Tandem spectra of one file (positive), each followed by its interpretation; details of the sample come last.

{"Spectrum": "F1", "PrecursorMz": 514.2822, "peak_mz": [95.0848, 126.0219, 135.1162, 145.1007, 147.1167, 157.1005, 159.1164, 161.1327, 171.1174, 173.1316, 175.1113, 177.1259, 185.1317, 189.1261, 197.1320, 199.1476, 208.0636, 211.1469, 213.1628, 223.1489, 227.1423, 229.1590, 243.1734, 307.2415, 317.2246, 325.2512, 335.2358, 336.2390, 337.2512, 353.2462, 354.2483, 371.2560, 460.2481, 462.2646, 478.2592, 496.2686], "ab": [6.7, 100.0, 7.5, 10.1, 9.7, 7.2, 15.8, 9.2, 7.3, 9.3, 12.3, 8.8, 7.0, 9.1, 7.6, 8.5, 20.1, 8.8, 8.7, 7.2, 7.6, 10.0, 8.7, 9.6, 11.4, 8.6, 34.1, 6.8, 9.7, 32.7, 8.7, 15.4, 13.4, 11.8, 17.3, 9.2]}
Peaks explained: 335.2358 C24H31O+, 126.0219 C2H8NO3S+. C26H44NO7S+; most likely C26H43NO7S as [M+H]+. No structure assigned. Confidence 0.89. It comes off at 2.2 min.
Structure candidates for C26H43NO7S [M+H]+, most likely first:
  7-oxo-taurodeoxycholate, CC(CCC(=O)NCCS(=O)(=O)O)C1CCC2C3C(=O)CC4CC(O)CCC4(C)C3CC(O)C12C: 0.07
  CC(CCC(=O)NCCS(=O)(=O)O)C1CCC2C3C(=O)C(O)C4CC(O)CCC4(C)C3CCC12C (in silico): 0.06
  not listed: 0.87

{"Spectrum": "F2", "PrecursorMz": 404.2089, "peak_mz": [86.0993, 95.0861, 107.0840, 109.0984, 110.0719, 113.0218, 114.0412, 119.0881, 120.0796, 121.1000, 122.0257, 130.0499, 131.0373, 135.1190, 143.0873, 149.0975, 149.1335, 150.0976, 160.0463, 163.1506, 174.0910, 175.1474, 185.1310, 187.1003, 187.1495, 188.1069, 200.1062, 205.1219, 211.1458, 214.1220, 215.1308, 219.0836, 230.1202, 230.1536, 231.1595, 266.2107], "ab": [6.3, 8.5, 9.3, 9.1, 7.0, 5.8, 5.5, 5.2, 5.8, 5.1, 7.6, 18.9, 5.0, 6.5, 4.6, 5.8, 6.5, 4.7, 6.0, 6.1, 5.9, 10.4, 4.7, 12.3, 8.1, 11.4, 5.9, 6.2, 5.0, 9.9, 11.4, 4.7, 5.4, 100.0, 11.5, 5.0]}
Ion formula probably C19H34NO6S+. A better scan would help confirm this. It comes off at 2.3 min.

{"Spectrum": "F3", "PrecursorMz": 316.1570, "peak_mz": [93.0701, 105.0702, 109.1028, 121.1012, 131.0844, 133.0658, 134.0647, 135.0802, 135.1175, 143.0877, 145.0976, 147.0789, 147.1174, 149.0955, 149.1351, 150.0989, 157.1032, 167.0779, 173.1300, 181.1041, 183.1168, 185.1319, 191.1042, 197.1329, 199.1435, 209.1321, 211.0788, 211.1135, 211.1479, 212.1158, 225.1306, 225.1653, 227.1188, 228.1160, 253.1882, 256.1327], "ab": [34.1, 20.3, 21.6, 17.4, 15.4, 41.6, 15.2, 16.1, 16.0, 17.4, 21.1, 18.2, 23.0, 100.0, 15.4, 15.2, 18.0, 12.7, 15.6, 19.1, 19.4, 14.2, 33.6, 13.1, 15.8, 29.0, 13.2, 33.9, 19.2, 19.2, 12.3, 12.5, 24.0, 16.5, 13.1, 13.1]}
Peaks explained: 149.0955 C10H13O+, 147.1174 C11H15+, 93.0701 C7H9+. Ion formula probably C15H26NO4S+. It comes off at 2.3 min.

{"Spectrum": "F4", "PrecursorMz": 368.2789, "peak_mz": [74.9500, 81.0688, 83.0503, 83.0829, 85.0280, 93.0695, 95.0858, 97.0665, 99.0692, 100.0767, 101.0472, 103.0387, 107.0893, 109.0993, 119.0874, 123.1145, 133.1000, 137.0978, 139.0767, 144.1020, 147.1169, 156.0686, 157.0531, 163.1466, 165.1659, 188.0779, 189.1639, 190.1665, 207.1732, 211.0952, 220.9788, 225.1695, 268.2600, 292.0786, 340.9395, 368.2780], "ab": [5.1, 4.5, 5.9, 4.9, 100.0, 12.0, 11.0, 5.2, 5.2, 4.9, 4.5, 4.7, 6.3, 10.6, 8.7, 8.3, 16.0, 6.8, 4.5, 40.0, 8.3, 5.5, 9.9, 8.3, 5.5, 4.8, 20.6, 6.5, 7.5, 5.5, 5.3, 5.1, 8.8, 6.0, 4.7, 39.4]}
The ion is C21H38NO4+. A better scan would help confirm this. Confidence 0.98. It comes off at 3.0 min.

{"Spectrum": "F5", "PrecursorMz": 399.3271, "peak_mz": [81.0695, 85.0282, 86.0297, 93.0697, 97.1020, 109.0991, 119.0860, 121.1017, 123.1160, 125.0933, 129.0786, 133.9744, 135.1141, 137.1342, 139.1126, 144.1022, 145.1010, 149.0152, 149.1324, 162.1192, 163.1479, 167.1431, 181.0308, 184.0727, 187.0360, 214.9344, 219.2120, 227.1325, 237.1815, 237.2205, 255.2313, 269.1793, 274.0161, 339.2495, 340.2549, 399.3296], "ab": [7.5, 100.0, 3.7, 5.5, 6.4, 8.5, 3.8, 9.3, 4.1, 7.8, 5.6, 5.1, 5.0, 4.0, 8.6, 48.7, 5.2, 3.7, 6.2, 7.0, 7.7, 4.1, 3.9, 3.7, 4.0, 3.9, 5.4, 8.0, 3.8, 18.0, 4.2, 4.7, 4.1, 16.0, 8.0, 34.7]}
Ion formula probably C23H44NO4+. The selected precursor is its M+1 isotope peak. Confidence 0.86. It comes off at 3.9 min.

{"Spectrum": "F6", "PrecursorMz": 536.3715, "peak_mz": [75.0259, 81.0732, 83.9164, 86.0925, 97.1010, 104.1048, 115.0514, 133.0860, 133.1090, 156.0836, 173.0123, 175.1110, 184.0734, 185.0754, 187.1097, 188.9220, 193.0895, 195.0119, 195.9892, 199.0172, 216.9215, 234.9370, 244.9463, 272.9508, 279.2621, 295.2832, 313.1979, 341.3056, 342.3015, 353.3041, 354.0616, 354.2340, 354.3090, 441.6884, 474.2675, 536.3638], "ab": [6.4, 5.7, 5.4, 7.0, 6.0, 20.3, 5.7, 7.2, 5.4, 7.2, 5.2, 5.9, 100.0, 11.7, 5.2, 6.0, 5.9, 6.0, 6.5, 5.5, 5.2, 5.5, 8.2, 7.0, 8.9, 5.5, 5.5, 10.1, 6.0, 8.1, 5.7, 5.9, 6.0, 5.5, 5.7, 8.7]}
C27H55NO7P+; most likely C27H54NO7P as [M+H]+. No structure assigned. Confidence 0.75. It comes off at 4.2 min.

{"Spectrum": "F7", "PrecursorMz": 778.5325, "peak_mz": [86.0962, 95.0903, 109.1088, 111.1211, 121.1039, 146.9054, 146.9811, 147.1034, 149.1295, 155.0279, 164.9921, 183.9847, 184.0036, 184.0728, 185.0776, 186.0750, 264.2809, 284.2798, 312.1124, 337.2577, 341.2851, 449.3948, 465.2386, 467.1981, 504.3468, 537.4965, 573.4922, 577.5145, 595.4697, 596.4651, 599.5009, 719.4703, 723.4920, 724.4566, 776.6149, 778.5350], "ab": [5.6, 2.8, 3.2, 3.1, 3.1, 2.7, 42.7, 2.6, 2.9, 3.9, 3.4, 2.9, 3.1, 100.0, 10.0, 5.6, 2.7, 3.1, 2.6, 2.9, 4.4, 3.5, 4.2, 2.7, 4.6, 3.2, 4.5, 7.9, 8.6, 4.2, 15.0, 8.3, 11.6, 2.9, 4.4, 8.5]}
Peaks explained: 723.4920 C41H72O8P+, 599.5009 C39H67O4+, 184.0728 C5H15NO4P+, 86.0962 C5H12N+. C44H77NO8P+; most likely C44H76NO8P as [M+H]+. No structure assigned. Confidence 0.88. It comes off at 5.4 min.

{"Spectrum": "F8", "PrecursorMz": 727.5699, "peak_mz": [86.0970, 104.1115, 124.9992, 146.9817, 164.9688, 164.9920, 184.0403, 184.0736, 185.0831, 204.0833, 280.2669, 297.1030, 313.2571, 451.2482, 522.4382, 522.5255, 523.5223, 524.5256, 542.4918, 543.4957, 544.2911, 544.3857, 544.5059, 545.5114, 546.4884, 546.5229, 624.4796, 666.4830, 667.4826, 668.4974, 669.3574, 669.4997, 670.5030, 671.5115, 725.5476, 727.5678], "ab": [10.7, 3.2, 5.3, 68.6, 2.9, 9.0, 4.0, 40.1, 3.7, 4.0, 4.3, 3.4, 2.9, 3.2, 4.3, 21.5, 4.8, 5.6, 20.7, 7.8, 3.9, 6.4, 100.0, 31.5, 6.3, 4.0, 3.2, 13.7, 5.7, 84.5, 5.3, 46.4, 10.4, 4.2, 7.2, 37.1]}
Peaks explained: 668.4974 C36H72NNaO6P+, 146.9817 C2H5NaO4P+. C39H81N2NaO6P+; most likely C39H81N2O6P as [M+Na]+. No structure assigned. Confidence 0.89. It comes off at 5.7 min.

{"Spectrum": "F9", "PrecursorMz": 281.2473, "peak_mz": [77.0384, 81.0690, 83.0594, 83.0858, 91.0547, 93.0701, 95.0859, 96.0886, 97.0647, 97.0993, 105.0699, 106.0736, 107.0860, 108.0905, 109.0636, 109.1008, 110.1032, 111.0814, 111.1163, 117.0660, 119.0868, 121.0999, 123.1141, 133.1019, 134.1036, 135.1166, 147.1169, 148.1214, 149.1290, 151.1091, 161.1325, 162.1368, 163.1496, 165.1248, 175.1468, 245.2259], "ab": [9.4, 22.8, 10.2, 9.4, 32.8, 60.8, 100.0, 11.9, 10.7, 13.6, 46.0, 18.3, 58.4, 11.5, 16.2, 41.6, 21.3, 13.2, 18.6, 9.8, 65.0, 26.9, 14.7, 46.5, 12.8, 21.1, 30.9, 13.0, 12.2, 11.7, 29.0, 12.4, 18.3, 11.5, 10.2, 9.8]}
Assigned ions: 107.0860 C8H11+, 95.0859 C7H11+, 93.0701 C7H9+. A weak lead: FA 18:2, C18H32O2, [M+H]+. Confidence 0.56. It comes off at 5.7 min.

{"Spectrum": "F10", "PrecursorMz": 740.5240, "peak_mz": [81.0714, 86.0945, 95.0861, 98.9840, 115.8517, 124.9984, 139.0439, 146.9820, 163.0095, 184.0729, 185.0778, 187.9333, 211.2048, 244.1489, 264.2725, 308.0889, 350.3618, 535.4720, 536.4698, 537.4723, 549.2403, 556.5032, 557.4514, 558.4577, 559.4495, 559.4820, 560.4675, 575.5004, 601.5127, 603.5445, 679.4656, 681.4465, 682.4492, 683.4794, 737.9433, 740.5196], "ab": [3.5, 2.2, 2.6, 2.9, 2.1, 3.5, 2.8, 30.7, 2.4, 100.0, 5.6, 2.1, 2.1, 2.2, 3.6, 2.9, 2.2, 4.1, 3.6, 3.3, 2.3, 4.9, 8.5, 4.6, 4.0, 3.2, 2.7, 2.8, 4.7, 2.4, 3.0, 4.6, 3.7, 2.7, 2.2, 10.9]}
Ion formula probably C41H75NO8P+. It comes off at 6.3 min.

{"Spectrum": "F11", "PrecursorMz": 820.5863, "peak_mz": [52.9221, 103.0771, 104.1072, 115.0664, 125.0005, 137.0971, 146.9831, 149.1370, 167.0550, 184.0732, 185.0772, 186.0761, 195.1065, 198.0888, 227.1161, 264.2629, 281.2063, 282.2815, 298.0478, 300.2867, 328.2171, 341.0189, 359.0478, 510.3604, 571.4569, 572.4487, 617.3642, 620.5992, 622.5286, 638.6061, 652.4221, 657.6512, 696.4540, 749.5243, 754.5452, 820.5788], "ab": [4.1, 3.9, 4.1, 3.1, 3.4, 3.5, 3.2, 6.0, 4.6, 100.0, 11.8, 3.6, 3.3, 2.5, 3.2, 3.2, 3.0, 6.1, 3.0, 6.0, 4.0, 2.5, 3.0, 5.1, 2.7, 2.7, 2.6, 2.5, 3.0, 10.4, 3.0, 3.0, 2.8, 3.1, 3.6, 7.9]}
Fragment formulas: 184.0732 C5H15NO4P+, 104.1072 C5H14NO+. Ion formula probably C47H83NO8P+. It comes off at 6.9 min.

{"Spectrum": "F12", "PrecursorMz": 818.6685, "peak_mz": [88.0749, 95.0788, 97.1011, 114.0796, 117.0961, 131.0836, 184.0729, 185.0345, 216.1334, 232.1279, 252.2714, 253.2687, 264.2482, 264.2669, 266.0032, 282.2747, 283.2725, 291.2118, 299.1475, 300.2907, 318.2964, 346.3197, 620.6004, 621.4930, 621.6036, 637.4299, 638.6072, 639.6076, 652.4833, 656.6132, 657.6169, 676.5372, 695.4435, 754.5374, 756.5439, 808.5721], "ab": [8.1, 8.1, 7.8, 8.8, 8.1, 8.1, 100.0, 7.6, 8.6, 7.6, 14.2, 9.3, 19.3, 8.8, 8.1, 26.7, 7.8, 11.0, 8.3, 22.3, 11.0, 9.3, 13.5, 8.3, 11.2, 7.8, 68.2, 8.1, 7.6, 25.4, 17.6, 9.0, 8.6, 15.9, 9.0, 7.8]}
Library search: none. No formula scored well. Mass differences fit C6H10O5 to 656.6132, C6H12O6 to 638.6072. Small ions: 97.1011 C7H13+, 88.0749 C4H10NO+. It comes off at 7.0 min.

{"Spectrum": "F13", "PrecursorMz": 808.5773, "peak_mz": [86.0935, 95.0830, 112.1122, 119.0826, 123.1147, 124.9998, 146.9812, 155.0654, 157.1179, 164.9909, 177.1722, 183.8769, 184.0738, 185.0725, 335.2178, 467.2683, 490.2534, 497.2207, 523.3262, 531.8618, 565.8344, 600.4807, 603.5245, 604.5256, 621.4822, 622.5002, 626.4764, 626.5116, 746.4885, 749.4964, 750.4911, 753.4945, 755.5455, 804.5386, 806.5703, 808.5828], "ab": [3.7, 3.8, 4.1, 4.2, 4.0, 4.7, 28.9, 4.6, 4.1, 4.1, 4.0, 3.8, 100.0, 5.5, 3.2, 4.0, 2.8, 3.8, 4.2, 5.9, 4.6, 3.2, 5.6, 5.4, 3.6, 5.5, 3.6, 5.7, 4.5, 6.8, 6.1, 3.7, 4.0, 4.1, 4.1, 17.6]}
Ion formula probably C44H84NNaO8P+. A better scan would help confirm this. Confidence 0.89. It comes off at 7.4 min.

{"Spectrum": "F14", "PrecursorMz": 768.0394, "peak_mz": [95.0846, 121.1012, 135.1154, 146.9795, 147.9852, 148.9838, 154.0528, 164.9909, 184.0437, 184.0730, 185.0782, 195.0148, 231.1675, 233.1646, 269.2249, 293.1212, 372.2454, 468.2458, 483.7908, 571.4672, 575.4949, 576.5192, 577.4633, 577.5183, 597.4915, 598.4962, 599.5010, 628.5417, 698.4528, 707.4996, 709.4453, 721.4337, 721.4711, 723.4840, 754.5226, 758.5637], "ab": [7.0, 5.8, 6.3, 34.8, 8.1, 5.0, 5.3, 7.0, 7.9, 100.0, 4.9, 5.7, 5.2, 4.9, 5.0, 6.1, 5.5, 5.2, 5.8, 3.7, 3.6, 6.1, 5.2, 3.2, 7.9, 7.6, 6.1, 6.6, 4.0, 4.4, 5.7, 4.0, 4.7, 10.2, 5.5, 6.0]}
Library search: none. No formula scored well. Small ions: 121.1012 C9H13+, 95.0846 C7H11+. It comes off at 7.9 min.

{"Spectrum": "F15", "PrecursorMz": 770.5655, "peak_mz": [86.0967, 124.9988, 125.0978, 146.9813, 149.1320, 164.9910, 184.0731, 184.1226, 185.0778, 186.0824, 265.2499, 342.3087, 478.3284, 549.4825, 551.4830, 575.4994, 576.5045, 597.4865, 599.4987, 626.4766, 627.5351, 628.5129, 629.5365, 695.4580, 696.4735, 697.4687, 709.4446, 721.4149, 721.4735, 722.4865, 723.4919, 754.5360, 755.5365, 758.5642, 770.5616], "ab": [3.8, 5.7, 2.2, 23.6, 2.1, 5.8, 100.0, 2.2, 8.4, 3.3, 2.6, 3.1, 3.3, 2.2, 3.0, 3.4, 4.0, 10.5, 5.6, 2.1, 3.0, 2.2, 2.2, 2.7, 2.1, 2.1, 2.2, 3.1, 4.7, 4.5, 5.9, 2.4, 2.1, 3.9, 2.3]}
Fragment formulas: 184.0731 C5H15NO4P+, 124.9988 C2H6O4P+. C43H81NO8P+; most likely C43H80NO8P as [M+H]+. No structure assigned. Confidence 0.85. It comes off at 8.0 min.

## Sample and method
Source: Mus musculus
Acquired on: impact
Genotype: ApoE knockout
Material: feces
Title: ApoE-Knockout Mice Hypoxia Antibiotics
